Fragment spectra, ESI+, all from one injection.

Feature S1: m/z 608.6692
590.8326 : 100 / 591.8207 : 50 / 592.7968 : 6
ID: Best ion formula, uncertain: C41H86NO+. RT 4367 s.

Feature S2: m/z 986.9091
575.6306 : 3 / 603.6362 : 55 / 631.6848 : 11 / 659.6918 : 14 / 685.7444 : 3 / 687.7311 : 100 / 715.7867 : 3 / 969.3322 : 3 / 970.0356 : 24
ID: Composition C63H120NO6+; not identified further. A better scan would help confirm this. RT 4373 s.

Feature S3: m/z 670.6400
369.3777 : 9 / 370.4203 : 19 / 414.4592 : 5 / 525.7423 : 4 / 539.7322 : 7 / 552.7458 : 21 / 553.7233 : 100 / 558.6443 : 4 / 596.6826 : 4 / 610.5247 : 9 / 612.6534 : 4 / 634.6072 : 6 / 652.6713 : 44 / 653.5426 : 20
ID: Likely inorganic or metal-containing ion. RT 4373 s.

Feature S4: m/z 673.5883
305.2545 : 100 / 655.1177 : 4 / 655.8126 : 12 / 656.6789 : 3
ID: Composition C47H77O2+; not identified further. A better scan would help confirm this. Some main peaks are unassigned, so the spectrum may be mixed. RT 4385 s.

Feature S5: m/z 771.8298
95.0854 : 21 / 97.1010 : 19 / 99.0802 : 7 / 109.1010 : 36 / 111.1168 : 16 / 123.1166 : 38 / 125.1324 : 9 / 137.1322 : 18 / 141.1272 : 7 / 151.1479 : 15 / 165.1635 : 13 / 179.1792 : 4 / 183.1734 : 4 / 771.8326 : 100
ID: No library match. Formula: undetermined. Small ions: 165.1635 C12H21+, 151.1479 C11H19+, 141.1272 C9H17O+, 137.1322 C10H17+, 125.1324 C9H17+, 123.1166 C9H15+, 111.1168 C8H15+, 109.1010 C8H13+, 97.1010 C7H13+, 95.0854 C7H11+. RT 4387 s.

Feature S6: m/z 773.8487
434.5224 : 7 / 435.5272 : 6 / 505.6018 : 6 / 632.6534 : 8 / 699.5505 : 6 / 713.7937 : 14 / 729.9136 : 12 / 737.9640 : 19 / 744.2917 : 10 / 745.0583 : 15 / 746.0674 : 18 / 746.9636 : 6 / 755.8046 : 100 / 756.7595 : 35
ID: Best ion formula, uncertain: C54H109O+. This ion alone may not settle the call. RT 4414 s.

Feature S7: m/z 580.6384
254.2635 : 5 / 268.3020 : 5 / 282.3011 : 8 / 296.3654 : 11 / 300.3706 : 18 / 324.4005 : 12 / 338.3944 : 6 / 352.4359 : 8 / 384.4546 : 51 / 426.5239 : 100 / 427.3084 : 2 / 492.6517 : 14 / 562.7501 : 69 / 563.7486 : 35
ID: Likely inorganic or metal-containing ion. A better scan would help confirm this. RT 4417 s.

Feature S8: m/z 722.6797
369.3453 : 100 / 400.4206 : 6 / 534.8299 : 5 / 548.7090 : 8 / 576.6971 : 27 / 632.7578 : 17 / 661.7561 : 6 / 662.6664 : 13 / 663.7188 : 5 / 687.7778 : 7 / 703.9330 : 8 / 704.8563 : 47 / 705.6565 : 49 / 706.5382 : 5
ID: Best ion formula, uncertain: C49H88NO2+. Some main peaks are unassigned, so the spectrum may be mixed. RT 4423 s.

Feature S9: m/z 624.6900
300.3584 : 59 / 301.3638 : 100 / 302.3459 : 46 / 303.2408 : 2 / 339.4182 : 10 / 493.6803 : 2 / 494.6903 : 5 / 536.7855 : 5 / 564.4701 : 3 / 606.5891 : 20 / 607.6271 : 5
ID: Best ion formula, uncertain: C42H88NO+. The selected precursor is its M+2 isotope peak. RT 4428 s.

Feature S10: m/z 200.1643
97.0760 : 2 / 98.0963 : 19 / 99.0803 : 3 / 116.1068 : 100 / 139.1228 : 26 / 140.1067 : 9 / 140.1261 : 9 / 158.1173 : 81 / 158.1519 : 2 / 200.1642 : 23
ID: Likely formula C11H21NO2 ([M+H]+, ion C11H22NO2+). RT 4454 s.
Peak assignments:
  98.0963 C6H12N+
  116.1068 C6H14NO+
  140.1067 C8H14NO+
  158.1173 C8H16NO2+
  200.1642 C11H22NO2+ (precursor)

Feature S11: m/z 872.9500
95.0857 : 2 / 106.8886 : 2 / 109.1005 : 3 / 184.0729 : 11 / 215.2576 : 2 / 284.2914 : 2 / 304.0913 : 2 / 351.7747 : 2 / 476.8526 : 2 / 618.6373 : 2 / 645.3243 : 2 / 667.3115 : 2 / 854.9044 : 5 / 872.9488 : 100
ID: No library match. Formula: undetermined. Small ions: 109.1005 C8H13+, 95.0857 C7H11+. RT 4475 s.

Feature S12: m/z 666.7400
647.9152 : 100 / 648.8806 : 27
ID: Likely inorganic or metal-containing ion. RT 4487 s.

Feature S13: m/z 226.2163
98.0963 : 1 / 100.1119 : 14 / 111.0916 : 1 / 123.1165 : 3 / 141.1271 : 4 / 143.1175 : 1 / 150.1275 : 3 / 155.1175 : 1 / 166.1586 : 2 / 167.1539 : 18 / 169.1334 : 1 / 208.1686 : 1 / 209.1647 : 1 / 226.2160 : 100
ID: Best ion formula, uncertain: C14H28NO+. This spectrum alone may not be enough to confirm it. RT 4494 s.
Peak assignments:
  98.0963 C6H12N+
  100.1119 C6H14N+
  123.1165 C9H15+
  141.1271 C9H17O+
  166.1586 C11H20N+
  226.2160 C14H28NO+ (precursor)

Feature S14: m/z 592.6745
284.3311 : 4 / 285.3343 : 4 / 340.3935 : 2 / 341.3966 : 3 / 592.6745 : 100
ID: Composition C41H86N+; not identified further. RT 4526 s.

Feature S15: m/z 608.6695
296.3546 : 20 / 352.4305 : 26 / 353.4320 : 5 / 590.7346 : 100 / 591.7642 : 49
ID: Best ion formula, uncertain: C41H86NO+. RT 4529 s.

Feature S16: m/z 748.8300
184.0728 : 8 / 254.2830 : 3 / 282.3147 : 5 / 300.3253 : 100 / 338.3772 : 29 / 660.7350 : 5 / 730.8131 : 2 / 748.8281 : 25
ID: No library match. Tentative formulas, best first: C51H106NO+ 0.43. RT 4535 s.

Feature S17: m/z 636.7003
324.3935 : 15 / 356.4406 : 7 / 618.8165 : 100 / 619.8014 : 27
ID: Likely inorganic or metal-containing ion. RT 4543 s.

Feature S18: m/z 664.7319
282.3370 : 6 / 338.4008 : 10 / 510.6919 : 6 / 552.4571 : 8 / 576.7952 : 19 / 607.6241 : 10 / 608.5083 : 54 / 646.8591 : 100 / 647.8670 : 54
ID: Likely inorganic or metal-containing ion. RT 4547 s.

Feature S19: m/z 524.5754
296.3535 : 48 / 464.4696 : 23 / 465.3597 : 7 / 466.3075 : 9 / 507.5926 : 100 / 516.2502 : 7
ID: Best ion formula, uncertain: C35H74NO+. RT 4551 s.

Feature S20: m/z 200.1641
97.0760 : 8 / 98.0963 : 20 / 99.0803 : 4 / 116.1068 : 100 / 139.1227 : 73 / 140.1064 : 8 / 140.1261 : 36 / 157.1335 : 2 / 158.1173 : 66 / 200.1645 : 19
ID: Likely formula C11H21NO2 ([M+H]+, ion C11H22NO2+). RT 4582 s.
Peak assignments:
  98.0963 C6H12N+
  99.0803 C6H11O+
  116.1068 C6H14NO+
  140.1064 C8H14NO+
  158.1173 C8H16NO2+
  200.1645 C11H22NO2+ (precursor)

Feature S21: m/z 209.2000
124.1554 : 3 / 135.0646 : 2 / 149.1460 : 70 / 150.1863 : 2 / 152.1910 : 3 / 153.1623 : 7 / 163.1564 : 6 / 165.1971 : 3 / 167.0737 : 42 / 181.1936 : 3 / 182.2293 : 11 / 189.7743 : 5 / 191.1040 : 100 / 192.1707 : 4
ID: Best ion formula, uncertain: C13H25N2+. A better scan would help confirm this. Some main peaks are unassigned, so the spectrum may be mixed. RT 4604 s.

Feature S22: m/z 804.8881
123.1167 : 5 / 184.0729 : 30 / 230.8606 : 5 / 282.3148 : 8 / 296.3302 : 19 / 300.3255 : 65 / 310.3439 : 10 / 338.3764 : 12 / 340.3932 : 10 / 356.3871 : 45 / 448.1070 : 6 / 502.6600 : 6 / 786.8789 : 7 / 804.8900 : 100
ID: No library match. Formula: undetermined. Precursor loses H2O to 786.8789. Small ions: 123.1167 C9H15+. RT 4631 s.

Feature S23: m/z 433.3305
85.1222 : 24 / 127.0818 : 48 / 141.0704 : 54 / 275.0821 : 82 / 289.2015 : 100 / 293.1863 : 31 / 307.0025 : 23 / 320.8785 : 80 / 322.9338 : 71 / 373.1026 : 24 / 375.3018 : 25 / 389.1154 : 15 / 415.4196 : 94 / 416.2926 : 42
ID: Best ion formula, uncertain: C27H45O4+. Some main peaks are unassigned, so the spectrum may be mixed. RT 4646 s.

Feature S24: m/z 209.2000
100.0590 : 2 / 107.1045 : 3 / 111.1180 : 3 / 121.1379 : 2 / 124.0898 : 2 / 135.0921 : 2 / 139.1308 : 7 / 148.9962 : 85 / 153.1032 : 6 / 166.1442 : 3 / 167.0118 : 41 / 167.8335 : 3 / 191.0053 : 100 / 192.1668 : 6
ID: Best ion formula, uncertain: C13H25N2+. A better scan would help confirm this. Some main peaks are unassigned, so the spectrum may be mixed. RT 4670 s.

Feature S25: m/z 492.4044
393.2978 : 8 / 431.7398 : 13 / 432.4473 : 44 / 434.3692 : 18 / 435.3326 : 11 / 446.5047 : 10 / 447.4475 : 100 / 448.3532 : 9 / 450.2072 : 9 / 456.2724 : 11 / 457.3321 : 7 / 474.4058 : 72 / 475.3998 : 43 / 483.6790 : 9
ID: Best ion formula, uncertain: C30H54NO4+. Some main peaks are unassigned, so the spectrum may be mixed. RT 4689 s.

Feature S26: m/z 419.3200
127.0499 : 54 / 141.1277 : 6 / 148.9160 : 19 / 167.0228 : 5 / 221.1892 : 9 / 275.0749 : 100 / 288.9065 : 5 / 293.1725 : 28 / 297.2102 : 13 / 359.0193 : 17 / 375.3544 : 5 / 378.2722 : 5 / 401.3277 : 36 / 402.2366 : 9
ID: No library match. Formula: undetermined. Small ions: 141.1277 C9H17O+, 127.0499 C5H7N2O2+. RT 4713 s.

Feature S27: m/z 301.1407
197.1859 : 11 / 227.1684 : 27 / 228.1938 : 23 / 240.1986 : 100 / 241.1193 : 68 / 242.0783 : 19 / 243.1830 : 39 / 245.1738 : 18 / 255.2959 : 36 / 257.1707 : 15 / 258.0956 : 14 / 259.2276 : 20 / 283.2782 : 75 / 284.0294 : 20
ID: Best ion formula, uncertain: C16H22NaO4+. Some main peaks are unassigned, so the spectrum may be mixed. RT 4764 s.

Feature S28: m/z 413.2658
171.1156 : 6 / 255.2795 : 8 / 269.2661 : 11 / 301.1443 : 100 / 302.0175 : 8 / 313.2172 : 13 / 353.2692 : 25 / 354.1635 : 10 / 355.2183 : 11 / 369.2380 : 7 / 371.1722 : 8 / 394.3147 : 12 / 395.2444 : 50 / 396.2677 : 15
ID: Best ion formula, uncertain: C24H38NaO4+. RT 4781 s.

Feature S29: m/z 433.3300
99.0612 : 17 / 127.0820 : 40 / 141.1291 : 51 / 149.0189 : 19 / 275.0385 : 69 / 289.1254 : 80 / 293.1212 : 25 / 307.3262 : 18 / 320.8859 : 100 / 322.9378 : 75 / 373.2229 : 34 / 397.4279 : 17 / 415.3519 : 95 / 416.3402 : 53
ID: Best ion formula, uncertain: C27H45O4+. Some main peaks are unassigned, so the spectrum may be mixed. RT 4783 s.

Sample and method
Sample origin: Homo sapiens
Instrument: LTQ Orbitrap Velos
Sample metadata: method: lipidomics, positive mode, LC-MS/MS, LTQ Orbitrap Velos; material: primary human airway epithelial cells; treatment: mock infection; extract: MPLEx chloroform/methanol, lipid phase; time: 48 h
Project: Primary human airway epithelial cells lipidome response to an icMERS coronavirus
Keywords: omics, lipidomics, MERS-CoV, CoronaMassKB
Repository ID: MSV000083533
